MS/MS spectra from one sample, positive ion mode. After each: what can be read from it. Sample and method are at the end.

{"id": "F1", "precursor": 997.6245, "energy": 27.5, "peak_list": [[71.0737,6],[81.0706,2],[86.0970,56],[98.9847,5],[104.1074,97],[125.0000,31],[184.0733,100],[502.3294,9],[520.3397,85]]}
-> By mass alone: 104.1074 C5H14NO+, 86.0970 C5H12N+. Often a marker: 104.1074 (choline); isomers are possible.

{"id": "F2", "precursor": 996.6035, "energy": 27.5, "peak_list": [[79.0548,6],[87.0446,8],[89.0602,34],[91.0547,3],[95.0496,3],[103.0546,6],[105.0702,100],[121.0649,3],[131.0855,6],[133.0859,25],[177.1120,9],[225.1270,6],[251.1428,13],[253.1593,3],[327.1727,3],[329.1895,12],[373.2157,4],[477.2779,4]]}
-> By mass alone: 133.0859 C6H13O3+, 131.0855 C10H11+, 105.0702 C8H9+, 103.0546 C8H7+, 89.0602 C4H9O2+, 87.0446 C4H7O2+, 79.0548 C6H7+. Often a marker: 133.0859 (polyethylene glycol unit), 89.0602 (polyethylene glycol unit); isomers are possible.

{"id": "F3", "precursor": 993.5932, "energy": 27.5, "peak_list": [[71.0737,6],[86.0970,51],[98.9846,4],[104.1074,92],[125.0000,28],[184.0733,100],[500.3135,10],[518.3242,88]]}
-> By mass alone: 104.1074 C5H14NO+, 86.0970 C5H12N+. Often a marker: 104.1074 (choline); isomers are possible.

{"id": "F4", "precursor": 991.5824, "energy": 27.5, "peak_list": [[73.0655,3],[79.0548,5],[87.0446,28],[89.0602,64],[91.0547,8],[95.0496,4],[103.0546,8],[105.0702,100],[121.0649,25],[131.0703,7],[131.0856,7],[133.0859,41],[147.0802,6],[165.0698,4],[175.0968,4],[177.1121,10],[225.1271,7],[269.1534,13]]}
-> By mass alone: 133.0859 C6H13O3+, 131.0856 C10H11+, 131.0703 C6H11O3+, 121.0649 C8H9O+, 105.0702 C8H9+, 103.0546 C8H7+, 91.0547 C7H7+, 89.0602 C4H9O2+, 87.0446 C4H7O2+. Often a marker: 133.0859 (polyethylene glycol unit), 89.0602 (polyethylene glycol unit); isomers are possible.

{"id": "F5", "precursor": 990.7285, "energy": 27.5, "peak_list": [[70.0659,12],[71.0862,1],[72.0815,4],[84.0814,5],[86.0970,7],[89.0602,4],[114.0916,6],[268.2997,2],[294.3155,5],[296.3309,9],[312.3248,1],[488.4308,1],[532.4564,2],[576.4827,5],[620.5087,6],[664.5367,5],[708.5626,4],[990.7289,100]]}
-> By mass alone: 114.0916 C6H12NO+, 89.0602 C4H9O2+, 86.0970 C5H12N+, 84.0814 C5H10N+, 72.0815 C4H10N+, 71.0862 C5H11+. Often a marker: 89.0602 (polyethylene glycol unit), 86.0970 (leucine or isoleucine immonium), 84.0814 (lysine or pipecolate immonium); isomers are possible.

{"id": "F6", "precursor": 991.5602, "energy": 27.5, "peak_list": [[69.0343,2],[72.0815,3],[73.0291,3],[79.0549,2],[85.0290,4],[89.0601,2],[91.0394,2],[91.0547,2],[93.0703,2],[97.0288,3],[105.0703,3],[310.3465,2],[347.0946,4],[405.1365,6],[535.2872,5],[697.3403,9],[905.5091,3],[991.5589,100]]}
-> By mass alone: 105.0703 C8H9+, 97.0288 C5H5O2+, 93.0703 C7H9+, 91.0547 C7H7+, 91.0394 C3H7O3+, 89.0601 C4H9O2+, 85.0290 C4H5O2+, 79.0549 C6H7+, 73.0291 C3H5O2+, 72.0815 C4H10N+. Often a marker: 91.0547 (benzyl or tropylium), 89.0601 (polyethylene glycol unit); isomers are possible.

{"id": "F7", "precursor": 990.5605, "energy": 27.5, "peak_list": [[79.0548,25,"C6H7+"],[81.0341,23,"C5H5O+"],[81.0705,34,"C6H9+"],[86.0606,55,"C4H8NO+"],[87.0446,26,"C4H7O2+"],[93.0703,29,"C7H9+"],[95.0860,24,"C7H11+"],[98.0604,45,"C5H8NO+"],[104.0709,34,"C4H10NO2+"],[149.0960,36,"C10H13O+"],[252.1592,20,"C14H22NO3+"],[267.1588,34,"C15H23O4+"],[335.2577,32],[622.4307,48],[648.4465,100],[784.4831,19],[810.4984,54,"C40H74O16+•"],[972.5513,45]]}
-> Tentative composition C49H84NO19+.

{"id": "F8", "precursor": 986.6607, "energy": 27.5, "peak_list": [[71.0863,29,"C5H11+"],[85.1017,18,"C6H13+"],[87.0446,42,"C4H7O2+"],[89.0602,100,"C4H9O2+"],[91.0547,16,"C7H7+"],[93.0703,9,"C7H9+"],[105.0702,8,"C8H9+"],[119.0857,9,"C9H11+"],[121.0649,15,"C8H9O+"],[131.0703,13,"C6H11O3+"],[133.0859,65,"C6H13O3+"],[147.0804,11,"C10H11O+"],[149.0960,5,"C10H13O+"],[175.0967,9,"C8H15O4+"],[177.1121,24,"C8H17O4+"],[247.2055,17,"C17H27O+"],[291.2315,26],[986.6697,7,"C49H96NO18+ precursor"]]}
-> [M+NH4]+ of C49H92O18; a weak lead is CCCCCCCCCc1ccc(OCCOCCOCCOCCOCCOCCOCCOCCOCCOCCOCCOCCOCCOCCOCCOCCOCCO)cc1 or something close to it.
Candidates for C49H92O18 [M+NH4]+, with the chance of each: 0.37 CCCCCCCCCc1ccc(OCCOCCOCCOCCOCCOCCOCCOCCOCCOCCOCCOCCOCCOCCOCCOCCOCCO)cc1; 0.08 CCCCCCC(C)(C)c1ccc(OCCOCCOCCOCCOCCOCCOCCOCCOCCOCCOCCOCCOCCOCCOCCOCCOCCO)cc1; 0.07 CCCCCC(C)(CC)c1ccc(OCCOCCOCCOCCOCCOCCOCCOCCOCCOCCOCCOCCOCCOCCOCCOCCOCCO)cc1; 0.48 other

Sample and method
Study organism: Cucurbita moschata
Acquired on: Q Exactive
Data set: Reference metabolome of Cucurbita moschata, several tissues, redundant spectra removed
